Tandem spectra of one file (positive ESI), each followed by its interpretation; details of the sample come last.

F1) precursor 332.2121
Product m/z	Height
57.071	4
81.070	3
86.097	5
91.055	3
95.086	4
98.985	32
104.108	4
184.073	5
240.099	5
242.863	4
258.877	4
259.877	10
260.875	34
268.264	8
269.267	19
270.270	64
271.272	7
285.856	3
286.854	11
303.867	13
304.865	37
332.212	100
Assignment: Low-mass fragments fit 104.108 C5H14NO+, 95.086 C7H11+, 91.055 C7H7+, 86.097 C5H12N+, 81.070 C6H9+, 57.071 C4H9+. It comes off at 1762 s.

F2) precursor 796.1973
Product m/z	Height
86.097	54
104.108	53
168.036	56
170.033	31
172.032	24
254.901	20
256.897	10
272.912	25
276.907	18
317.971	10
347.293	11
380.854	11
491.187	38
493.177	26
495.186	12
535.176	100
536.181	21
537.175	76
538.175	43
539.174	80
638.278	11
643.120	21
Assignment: Low-mass fragments fit 104.108 C5H14NO+, 86.097 C5H12N+. It comes off at 1764 s.

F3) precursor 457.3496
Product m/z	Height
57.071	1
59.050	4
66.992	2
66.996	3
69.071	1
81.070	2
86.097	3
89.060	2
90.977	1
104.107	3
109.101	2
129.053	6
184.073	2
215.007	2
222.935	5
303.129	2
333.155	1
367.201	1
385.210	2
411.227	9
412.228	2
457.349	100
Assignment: Low-mass fragments fit 109.101 C8H13+, 104.107 C5H14NO+, 89.060 C4H9O2+, 86.097 C5H12N+, 81.070 C6H9+, 69.071 C5H9+, 59.050 C3H7O+, 57.071 C4H9+. It comes off at 1764 s.

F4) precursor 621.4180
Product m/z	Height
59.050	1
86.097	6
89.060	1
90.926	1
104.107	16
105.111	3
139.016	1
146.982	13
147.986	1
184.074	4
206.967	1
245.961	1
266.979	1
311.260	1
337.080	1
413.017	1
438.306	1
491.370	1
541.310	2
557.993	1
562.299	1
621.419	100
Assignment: Low-mass fragments fit 104.107 C5H14NO+, 89.060 C4H9O2+, 86.097 C5H12N+, 59.050 C3H7O+. It comes off at 1763 s.

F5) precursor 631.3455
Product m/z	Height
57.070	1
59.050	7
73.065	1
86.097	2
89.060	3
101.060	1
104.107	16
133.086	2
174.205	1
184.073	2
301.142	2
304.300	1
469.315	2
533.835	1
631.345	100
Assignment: Low-mass fragments fit 133.086 C6H13O3+, 104.107 C5H14NO+, 101.060 C5H9O2+, 89.060 C4H9O2+, 86.097 C5H12N+, 73.065 C4H9O+, 59.050 C3H7O+, 57.070 C4H9+. It comes off at 1767 s.

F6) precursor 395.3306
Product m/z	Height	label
57.071	20	C4H9+
59.050	41	C3H7O+
69.071	100	C5H9+
71.086	13	C5H11+
83.086	11	C6H11+
87.045	21
89.060	19
95.086	14	C7H11+
101.060	12
107.086	12	C8H11+
109.102	26	C8H13+
111.117	94	C8H15+
121.101	10	C9H13+
144.997	19
261.083	15
300.868	13
302.867	15
304.865	11
340.798	25
363.203	28
377.321	16	C28H41+
395.330	84	precursor
Assignment: Ion formula probably C28H43O+. It comes off at 1768 s.
Possible structures for C28H44O2 [M+H-H2O]+ (probability): 25-hydroxyvitamin D2, C=C1CCC(O)CC1=CC=C1CCCC2(C)C1CCC2C(C)C=CC(C)C(C)(C)O, p=0.18 | C=C1CCC(O)CC1=CC=C1CCCC2(C)C(C(C)C=CCC(C)(C)O)CCC12C, p=0.08 | none of these, p=0.74

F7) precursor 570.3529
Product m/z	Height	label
86.097	19	C5H12N+
104.107	100	C5H14NO+
146.982	29	C2H5NaO4P+
317.146	3
355.179	6
365.304	7	C21H42NaO3+
511.279	90	C25H45NaO7P+
512.283	11
Assignment: A weak lead: LPC 20:2, C28H54NO7P, [M+Na]+. It comes off at 1762 s.

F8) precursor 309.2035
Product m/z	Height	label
57.034	6	C3H5O+
57.070	3
59.050	73	C3H7O+
66.924	3
69.070	3	C5H9+
81.070	3	C6H9+
83.086	2
86.097	3
95.086	3
104.107	2
111.042	5	C4H8NaO2+
111.117	3	C8H15+
117.091	12	C6H13O2+
181.086	5
184.073	3
221.151	7	C12H22NaO2+
294.836	5
295.211	15
305.119	2
307.135	14
309.203	100	precursor
Assignment: Ion C16H30NaO4+, likely [M+Na]+ of C16H30O4; structure open. This scan alone may not settle the call. It comes off at 1766 s.
Possible structures for C16H30O4 [M+Na]+ (probability): 3-butanoyloxydodecanoic acid, CCCCCCCCCC(CC(=O)O)OC(=O)CCC, p=0.21 | none of these, p=0.79

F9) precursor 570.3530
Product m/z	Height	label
59.050	4
86.097	19	C5H12N+
89.060	4
104.107	100	C5H14NO+
146.982	32	C2H5NaO4P+
317.146	4
335.154	3
355.178	8
365.304	8	C21H42NaO3+
511.279	100	C25H45NaO7P+
512.282	12
Assignment: A weak lead: LPC 20:2, C28H54NO7P, [M+Na]+. It comes off at 1767 s.

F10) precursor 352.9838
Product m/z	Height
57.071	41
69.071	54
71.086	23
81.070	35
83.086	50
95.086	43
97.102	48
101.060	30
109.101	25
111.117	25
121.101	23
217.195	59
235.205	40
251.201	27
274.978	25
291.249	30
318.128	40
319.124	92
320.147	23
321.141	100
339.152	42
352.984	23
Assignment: Low-mass fragments fit 121.101 C9H13+, 111.117 C8H15+, 109.101 C8H13+, 101.060 C5H9O2+, 97.102 C7H13+, 95.086 C7H11+, 83.086 C6H11+, 81.070 C6H9+, 71.086 C5H11+, 69.071 C5H9+, 57.071 C4H9+. It comes off at 1769 s.

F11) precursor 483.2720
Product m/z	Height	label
57.034	5	C3H5O+
57.071	3
59.050	55	C3H7O+
69.071	4
71.086	4
81.070	3
83.086	5	C6H11+
86.097	7
89.060	6	C4H9O2+
95.086	4	C7H11+
97.102	4
101.060	9	C5H9O2+
104.107	100
105.111	7
117.091	12	C6H13O2+
125.000	3
155.010	5	C3H8O5P+
184.073	15	C9H12O4+•
311.258	46	C19H35O3+
312.261	5
451.316	3
Assignment: The ion is C22H44O9P+. It comes off at 1766 s.

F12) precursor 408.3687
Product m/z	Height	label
55.055	7	C4H7+
57.071	31	C4H9+
59.050	11	C3H7O+
60.045	14
69.071	13	C5H9+
71.086	27	C5H11+
80.050	10
81.070	10	C6H9+
83.086	9	C6H11+
85.102	20	C6H13+
86.097	7
89.060	100
95.086	9	C7H11+
97.102	7	C7H13+
101.060	69	C5H9O2+
104.107	7
107.071	7	C4H11O3+
133.086	42
151.097	4	C6H15O4+
186.994	4
195.123	26	C8H19O5+
390.374	12
Assignment: Ion C22H50NO5+, likely [M+NH4]+ of C22H46O5; structure open. Likely class: Organooxygen compounds. It comes off at 1763 s.
Possible structures for C22H46O5 [M+NH4]+ (probability): 2-[2-[2-(2-tetradecoxyethoxy)ethoxy]ethoxy]ethanol, CCCCCCCCCCCCCCOCCOCCOCCOCCO, p=0.45 | none of these, p=0.55

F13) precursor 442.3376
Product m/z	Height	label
57.034	7	C3H5O+
57.071	5	C4H9+
59.050	100	C3H7O+
81.071	7	C6H9+
86.097	4
90.977	5
95.086	6	C7H11+
104.107	5
109.102	4	C8H13+
117.091	35	C6H13O2+
139.015	5
175.133	6	C9H19O3+
184.073	6
313.274	6	C19H37O3+
343.174	4
369.178	7
Assignment: [M+NH4]+ of C21H44O8; probably PPG (7), CC(O)COC(C)COC(C)COC(C)COC(C)COC(C)COC(C)CO or a near isomer. Likely class: Organooxygen compounds. It comes off at 1762 s.
Possible structures for C21H44O8 [M+NH4]+ (probability): PPG (7), CC(O)COC(C)COC(C)COC(C)COC(C)COC(C)COC(C)CO, p=0.33 | CC(O)COCC(C)OCC(C)OCC(C)OCC(C)OCC(C)OCC(C)O, p=0.06 | none of these, p=0.61

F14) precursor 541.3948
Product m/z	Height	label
57.034	11	C3H5O+
59.050	100	C3H7O+
89.060	22	C4H9O2+
101.060	16	C5H9O2+
104.107	15
117.091	20	C6H13O2+
133.086	9	C6H13O3+
184.073	4
218.939	6
221.950	19
277.977	10
327.167	5	C13H27O9+
477.253	4
481.169	14
497.276	3
499.182	8
Assignment: [M+H]+ of C27H56O10; probably PPG (9), CC(O)COC(C)COC(C)COC(C)COC(C)COC(C)COC(C)COC(C)COC(C)CO or a near isomer. Likely class: Organooxygen compounds. It comes off at 1766 s.
Possible structures for C27H56O10 [M+H]+ (probability): PPG (9), CC(O)COC(C)COC(C)COC(C)COC(C)COC(C)COC(C)COC(C)COC(C)CO, p=0.49 | none of these, p=0.51

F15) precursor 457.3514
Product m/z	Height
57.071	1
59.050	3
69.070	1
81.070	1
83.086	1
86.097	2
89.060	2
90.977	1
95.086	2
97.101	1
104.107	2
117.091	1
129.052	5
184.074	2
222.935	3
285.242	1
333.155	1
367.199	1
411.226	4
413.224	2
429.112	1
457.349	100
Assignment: Low-mass fragments fit 117.091 C6H13O2+, 104.107 C5H14NO+, 97.101 C7H13+, 95.086 C7H11+, 89.060 C4H9O2+, 86.097 C5H12N+, 83.086 C6H11+, 81.070 C6H9+, 69.070 C5H9+, 59.050 C3H7O+, 57.071 C4H9+. It comes off at 1771 s.

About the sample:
Species: Bathymodiolus azoricus
MS platform: Q Exactive
Preparation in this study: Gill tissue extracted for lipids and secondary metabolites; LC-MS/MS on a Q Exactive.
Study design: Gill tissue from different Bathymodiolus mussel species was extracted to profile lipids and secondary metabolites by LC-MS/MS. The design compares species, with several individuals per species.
Material: gill tissue
Data set: Bathymodiolus comp
Tags: metabolomics
